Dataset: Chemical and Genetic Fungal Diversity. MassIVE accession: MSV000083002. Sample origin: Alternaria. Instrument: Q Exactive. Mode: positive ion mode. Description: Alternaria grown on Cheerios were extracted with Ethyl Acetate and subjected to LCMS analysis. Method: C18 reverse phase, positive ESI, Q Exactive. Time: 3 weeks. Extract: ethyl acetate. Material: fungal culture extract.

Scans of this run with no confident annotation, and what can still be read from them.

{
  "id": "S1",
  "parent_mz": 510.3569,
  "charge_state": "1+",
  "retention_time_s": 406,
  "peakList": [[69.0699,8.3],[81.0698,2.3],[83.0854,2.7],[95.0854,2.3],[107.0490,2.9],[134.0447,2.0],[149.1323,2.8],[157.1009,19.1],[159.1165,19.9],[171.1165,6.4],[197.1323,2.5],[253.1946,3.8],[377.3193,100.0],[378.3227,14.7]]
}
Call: Tentative composition C32H48NO4+. (p = 0.88).
Assigned peaks: 377.3193 C28H41+; 171.1165 C13H15+; 159.1165 C12H15+; 157.1009 C12H13+; 69.0699 C5H9+

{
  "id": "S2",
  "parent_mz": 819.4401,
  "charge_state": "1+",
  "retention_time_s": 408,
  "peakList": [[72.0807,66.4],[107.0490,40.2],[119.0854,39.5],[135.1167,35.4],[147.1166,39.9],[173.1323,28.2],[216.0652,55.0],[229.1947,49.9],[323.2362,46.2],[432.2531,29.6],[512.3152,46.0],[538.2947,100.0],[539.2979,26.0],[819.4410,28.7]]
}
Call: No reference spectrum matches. No formula scored well. Small ions: 173.1323 C13H17+, 147.1166 C11H15+, 135.1167 C10H15+, 119.0854 C9H11+, 107.0490 C7H7O+, 72.0807 C4H10N+.

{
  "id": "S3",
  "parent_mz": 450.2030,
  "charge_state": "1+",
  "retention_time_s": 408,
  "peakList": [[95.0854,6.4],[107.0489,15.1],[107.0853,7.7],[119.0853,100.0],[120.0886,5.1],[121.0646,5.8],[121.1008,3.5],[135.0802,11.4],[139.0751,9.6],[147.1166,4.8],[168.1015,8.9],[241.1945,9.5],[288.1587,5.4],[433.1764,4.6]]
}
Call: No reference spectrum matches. Candidate ion formulas, none certain: C22H32N3O5S+ (score 0.15, explains 93%); C25H28N3O5+ (score 0.11, explains 94%); C20H33N3NaO5S+ (score 0.09, explains 100%). Small ions: 135.0802 C9H11O+, 121.0646 C8H9O+, 119.0853 C9H11+, 107.0853 C8H11+, 107.0489 C7H7O+, 95.0854 C7H11+.

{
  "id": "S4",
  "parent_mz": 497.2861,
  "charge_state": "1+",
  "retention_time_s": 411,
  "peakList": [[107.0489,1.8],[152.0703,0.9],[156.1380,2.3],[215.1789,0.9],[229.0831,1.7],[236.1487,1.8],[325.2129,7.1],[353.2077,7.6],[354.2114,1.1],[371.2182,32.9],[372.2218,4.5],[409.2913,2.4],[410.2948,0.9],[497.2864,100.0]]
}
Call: C28H42NaO6+; most likely C28H42O6 as [M+Na]+. No structure assigned. Class: Prenol lipids. (p = 0.84).
Assigned peaks: 497.2864 C28H42NaO6+ (precursor); 371.2182 C21H32NaO4+; 353.2077 C21H30NaO3+; 325.2129 C20H30NaO2+; 229.0831 C12H14NaO3+; 107.0489 C7H7O+

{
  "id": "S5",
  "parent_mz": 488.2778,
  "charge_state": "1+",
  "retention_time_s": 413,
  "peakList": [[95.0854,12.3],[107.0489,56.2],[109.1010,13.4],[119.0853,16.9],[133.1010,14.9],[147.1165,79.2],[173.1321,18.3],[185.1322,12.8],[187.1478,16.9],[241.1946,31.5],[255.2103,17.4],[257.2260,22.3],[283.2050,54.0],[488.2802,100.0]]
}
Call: C31H38NO4+; most likely C31H37NO4 as [M+H]+. No structure assigned. (p = 0.82).
Assigned peaks: 488.2802 C31H38NO4+ (precursor); 283.2050 C20H27O+; 257.2260 C19H29+; 255.2103 C19H27+; 241.1946 C18H25+; 187.1478 C14H19+; 185.1322 C14H17+; 173.1321 C13H17+; 147.1165 C11H15+; 133.1010 C10H13+; 119.0853 C9H11+; 109.1010 C8H13+; 107.0489 C7H7O+; 95.0854 C7H11+
Candidates for C31H37NO4 [M+H]+, with the chance of each: 9% Pyrrocidine A, C=CC1C=C(C)C2C3C(Oc4ccc(cc4)CC4(O)C=C(C(=O)N4)C(=O)C13)C1C(C)CC(C)CC21C; 7% C=CC1C=C(C)C2C3C(Oc4ccc(cc4)CC4C(=O)NC(=O)C4C(=O)C13)C1C(C)CC(C)CC21C (in silico); 84% something else

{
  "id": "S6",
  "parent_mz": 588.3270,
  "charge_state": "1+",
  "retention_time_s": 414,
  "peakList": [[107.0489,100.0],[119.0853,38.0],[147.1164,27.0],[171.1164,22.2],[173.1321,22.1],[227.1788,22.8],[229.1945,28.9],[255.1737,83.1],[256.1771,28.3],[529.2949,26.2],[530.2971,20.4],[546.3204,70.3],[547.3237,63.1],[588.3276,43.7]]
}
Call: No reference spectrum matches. No formula scored well. Small ions: 173.1321 C13H17+, 171.1164 C13H15+, 147.1164 C11H15+, 119.0853 C9H11+, 107.0489 C7H7O+.

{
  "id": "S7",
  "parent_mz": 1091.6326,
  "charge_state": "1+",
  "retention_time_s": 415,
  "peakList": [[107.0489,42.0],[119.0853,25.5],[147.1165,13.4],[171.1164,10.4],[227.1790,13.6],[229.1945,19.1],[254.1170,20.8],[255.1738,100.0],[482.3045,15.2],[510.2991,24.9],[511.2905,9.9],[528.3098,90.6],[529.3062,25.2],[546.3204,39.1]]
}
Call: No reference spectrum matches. No formula scored well. Small ions: 171.1164 C13H15+, 147.1165 C11H15+, 119.0853 C9H11+, 107.0489 C7H7O+.

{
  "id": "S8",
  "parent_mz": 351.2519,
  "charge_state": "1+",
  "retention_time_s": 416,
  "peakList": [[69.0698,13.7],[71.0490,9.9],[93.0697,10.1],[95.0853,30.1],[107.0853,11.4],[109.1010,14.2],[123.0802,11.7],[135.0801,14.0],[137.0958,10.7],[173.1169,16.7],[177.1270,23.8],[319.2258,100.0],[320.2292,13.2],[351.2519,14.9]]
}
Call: C21H35O4+; most likely C21H34O4 as [M+H]+. No structure assigned. (p = 0.81).
Assigned peaks: 351.2519 C21H35O4+ (precursor); 319.2258 C20H31O3+; 177.1270 C12H17O+; 173.1169 C9H17O3+; 137.0958 C9H13O+; 135.0801 C9H11O+; 123.0802 C8H11O+; 109.1010 C8H13+; 107.0853 C8H11+; 95.0853 C7H11+; 93.0697 C7H9+; 71.0490 C4H7O+; 69.0698 C5H9+
